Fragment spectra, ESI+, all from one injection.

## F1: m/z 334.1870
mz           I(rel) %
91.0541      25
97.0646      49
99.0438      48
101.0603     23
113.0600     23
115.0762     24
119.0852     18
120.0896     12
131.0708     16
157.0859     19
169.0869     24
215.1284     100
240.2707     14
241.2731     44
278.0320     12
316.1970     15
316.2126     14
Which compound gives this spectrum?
Ion C15H28NO7+, likely [M+NH4]+ of C15H24O7; structure open. A better scan would help confirm this. Estimated probability 0.75. tR 7.3 min.
Peaks: m/z 91.0541 C7H7+ | m/z 97.0646 C6H9O+ | m/z 99.0438 C5H7O2+ | m/z 101.0603 C5H9O2+ | m/z 113.0600 C6H9O2+ | m/z 115.0762 C6H11O2+ | m/z 119.0852 C9H11+ | m/z 131.0708 C6H11O3+ | m/z 157.0859 C8H13O3+ | m/z 169.0869 C9H13O3+ | m/z 215.1284 C11H19O4+

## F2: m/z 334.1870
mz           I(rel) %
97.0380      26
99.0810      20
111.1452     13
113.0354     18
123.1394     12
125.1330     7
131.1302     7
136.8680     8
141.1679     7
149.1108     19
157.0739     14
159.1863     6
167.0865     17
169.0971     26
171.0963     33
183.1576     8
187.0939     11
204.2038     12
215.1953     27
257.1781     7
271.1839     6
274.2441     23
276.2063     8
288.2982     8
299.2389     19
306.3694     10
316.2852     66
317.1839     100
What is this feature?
Composition C15H28NO7+; not identified further. A better scan would help confirm this. tR 7.4 min.

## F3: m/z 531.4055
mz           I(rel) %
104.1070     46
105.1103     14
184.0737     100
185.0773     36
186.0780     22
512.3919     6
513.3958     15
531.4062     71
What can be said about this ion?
Mass differences fit H2O to 513.3958. Small ions: 104.1070 C5H14NO+. Commonly read as 104.1070 (choline), though other structures fit. tR 7.8 min.

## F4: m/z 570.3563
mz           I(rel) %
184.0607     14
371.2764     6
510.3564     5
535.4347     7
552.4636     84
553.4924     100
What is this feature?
Composition C30H53NO7P+; not identified further. A better scan would help confirm this. Some main peaks are unassigned, so the spectrum may be mixed. tR 7.4 min.

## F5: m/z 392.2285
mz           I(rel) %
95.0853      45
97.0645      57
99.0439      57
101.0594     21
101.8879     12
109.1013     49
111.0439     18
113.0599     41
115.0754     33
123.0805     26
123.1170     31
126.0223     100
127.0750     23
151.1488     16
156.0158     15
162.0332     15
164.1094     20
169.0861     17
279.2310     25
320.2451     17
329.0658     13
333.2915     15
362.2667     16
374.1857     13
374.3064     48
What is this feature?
Tentative composition C18H34NO8+. A better scan would help confirm this. Estimated probability 0.76. tR 7.4 min.
Peaks: m/z 95.0853 C7H11+ | m/z 97.0645 C6H9O+ | m/z 99.0439 C5H7O2+ | m/z 101.0594 C5H9O2+ | m/z 109.1013 C8H13+ | m/z 111.0439 C6H7O2+ | m/z 113.0599 C6H9O2+ | m/z 115.0754 C6H11O2+ | m/z 123.0805 C8H11O+ | m/z 123.1170 C9H15+ | m/z 127.0750 C7H11O2+ | m/z 151.1488 C11H19+ | m/z 169.0861 C9H13O3+

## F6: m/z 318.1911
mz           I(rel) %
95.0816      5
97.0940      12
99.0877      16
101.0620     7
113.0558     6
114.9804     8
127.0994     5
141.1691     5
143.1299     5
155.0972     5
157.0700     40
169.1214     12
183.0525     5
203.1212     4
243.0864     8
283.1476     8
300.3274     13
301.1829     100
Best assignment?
Composition C15H28NO6+; not identified further. A better scan would help confirm this. Some main peaks are unassigned, so the spectrum may be mixed. tR 7.3 min.

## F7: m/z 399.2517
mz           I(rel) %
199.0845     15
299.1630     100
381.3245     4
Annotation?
Likely Tri(butoxyethyl)phosphate, CCCCOCCOP(=O)(OCCOCCCC)OCCOCCCC (C18H39O7P, [M+H]+). Likely class: Organic phosphoric acids and derivatives. A better scan would help confirm this. Estimated probability 0.85. tR 7.5 min.
Possible structures for C18H39O7P [M+H]+ (probability): Tri(butoxyethyl)phosphate, CCCCOCCOP(=O)(OCCOCCCC)OCCOCCCC: 85% | something else: 15%
Peaks: m/z 299.1630 C12H28O6P+ from *OP(=O)(OCCOCCCC)OCCOCCCC

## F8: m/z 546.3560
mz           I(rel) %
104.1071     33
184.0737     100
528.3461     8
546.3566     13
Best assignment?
Probably LPC 20:3, C28H52NO7P, as [M+H]+. Estimated probability 0.72. tR 7.4 min.
Peaks: m/z 104.1071 C5H14NO+ | m/z 184.0737 C5H15NO4P+ | m/z 528.3461 C28H51NO6P+ loss of H2O | m/z 546.3566 precursor

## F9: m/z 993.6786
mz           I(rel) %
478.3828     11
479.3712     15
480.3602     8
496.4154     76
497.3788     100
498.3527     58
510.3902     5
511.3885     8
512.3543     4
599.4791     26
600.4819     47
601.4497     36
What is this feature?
Tentative composition C48H101N2O14P2+. What was isolated is the M+2 isotope of that ion. Estimated probability 0.77. tR 7.6 min.

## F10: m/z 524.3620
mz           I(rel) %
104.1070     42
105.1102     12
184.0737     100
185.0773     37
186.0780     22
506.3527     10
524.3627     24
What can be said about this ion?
Composition C26H53NO7P+; not identified further. Likely class: Glycerophospholipids. What was isolated is the M+2 isotope of that ion. Estimated probability 0.97. tR 7.8 min.

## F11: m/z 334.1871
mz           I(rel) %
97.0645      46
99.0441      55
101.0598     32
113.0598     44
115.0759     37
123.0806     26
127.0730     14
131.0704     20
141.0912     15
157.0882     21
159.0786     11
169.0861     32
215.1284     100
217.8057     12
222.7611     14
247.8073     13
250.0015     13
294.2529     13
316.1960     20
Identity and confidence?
Tentative composition C15H28NO7+. A better scan would help confirm this. Estimated probability 0.69. tR 7.7 min.
Peaks: m/z 97.0645 C6H9O+ | m/z 99.0441 C5H7O2+ | m/z 101.0598 C5H9O2+ | m/z 113.0598 C6H9O2+ | m/z 115.0759 C6H11O2+ | m/z 123.0806 C8H11O+ | m/z 131.0704 C6H11O3+ | m/z 141.0912 C8H13O2+ | m/z 157.0882 C11H11N+• | m/z 169.0861 C9H13O3+ | m/z 215.1284 C11H19O4+

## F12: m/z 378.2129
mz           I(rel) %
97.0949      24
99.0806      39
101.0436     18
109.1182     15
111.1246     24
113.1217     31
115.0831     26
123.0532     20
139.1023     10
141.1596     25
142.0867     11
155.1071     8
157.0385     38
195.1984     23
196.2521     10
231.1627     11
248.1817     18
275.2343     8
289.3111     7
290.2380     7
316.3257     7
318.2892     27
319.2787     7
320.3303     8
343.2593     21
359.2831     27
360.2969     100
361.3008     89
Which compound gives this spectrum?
Small ions: 155.1071 C9H15O2+, 142.0867 C7H12NO2+, 99.0806 C6H11O+. tR 7.7 min.

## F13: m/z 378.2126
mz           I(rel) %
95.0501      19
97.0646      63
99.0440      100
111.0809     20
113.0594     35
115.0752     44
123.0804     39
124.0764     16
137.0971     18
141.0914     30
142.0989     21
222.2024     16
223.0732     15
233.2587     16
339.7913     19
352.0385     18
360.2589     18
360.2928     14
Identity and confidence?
Tentative composition C17H32NO8+. This spectrum alone may not be enough to confirm it. Estimated probability 0.59. tR 7.9 min.
Peaks: m/z 95.0501 C6H7O+ | m/z 97.0646 C6H9O+ | m/z 99.0440 C5H7O2+ | m/z 111.0809 C7H11O+ | m/z 113.0594 C6H9O2+ | m/z 115.0752 C6H11O2+ | m/z 123.0804 C8H11O+ | m/z 137.0971 C9H13O+ | m/z 141.0914 C8H13O2+

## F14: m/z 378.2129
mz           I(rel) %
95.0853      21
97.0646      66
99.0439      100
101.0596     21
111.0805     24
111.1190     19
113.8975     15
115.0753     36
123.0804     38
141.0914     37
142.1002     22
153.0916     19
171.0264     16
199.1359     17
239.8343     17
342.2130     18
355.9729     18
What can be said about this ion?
Tentative formulas, best first: C17H32NO8+ 0.72. Top candidate: [M+NH4]+ of C17H28O8. If C17H32NO8+: peaks explained: 153.0916 C9H13O2+, 141.0914 C8H13O2+, 123.0804 C8H11O+, 115.0753 C6H11O2+, 111.0805 C7H11O+, 101.0596 C5H9O2+, 99.0439 C5H7O2+, 97.0646 C6H9O+, 95.0853 C7H11+. tR 7.7 min.

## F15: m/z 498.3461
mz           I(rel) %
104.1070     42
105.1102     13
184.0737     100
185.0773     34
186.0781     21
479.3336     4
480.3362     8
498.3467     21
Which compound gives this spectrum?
Composition C24H51NO7P+; not identified further. Likely class: Glycerophospholipids. What was isolated is the M+2 isotope of that ion. Estimated probability 0.91. tR 7.5 min.

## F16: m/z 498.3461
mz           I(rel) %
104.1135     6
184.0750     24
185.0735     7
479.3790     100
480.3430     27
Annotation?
Tentative composition C24H51NO7P+. What was isolated is the M+2 isotope of that ion. tR 7.5 min.

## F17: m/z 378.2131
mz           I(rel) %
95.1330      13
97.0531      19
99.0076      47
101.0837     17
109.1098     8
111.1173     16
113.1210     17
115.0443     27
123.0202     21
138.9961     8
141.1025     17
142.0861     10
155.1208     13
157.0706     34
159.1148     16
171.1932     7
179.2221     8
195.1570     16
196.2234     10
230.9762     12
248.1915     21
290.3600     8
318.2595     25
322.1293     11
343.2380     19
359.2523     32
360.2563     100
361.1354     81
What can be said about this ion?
Small ions: 141.1025 C7H13N2O+, 111.1173 C8H15+, 99.0076 C4H3O3+. tR 7.5 min.

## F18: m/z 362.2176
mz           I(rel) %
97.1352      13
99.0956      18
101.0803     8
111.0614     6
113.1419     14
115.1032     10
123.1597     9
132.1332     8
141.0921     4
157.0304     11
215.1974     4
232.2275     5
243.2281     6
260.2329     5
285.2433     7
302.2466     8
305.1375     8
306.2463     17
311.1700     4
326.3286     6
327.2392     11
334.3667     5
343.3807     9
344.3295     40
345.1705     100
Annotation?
Composition C17H32NO7+; not identified further. A better scan would help confirm this. tR 7.3 min.

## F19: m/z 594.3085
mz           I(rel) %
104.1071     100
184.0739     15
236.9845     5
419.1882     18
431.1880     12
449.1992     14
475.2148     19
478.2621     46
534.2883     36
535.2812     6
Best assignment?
Mass differences fit C2H4O2 to 534.2883. Small ions: 104.1071 C5H14NO+. Commonly read as 104.1071 (choline), though other structures fit. tR 7.7 min.

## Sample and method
Source: Homo sapiens
Instrument: LTQ Velos ETD
Method: LC-MS/MS lipidomics positive mode
Material: blood plasma
Clinical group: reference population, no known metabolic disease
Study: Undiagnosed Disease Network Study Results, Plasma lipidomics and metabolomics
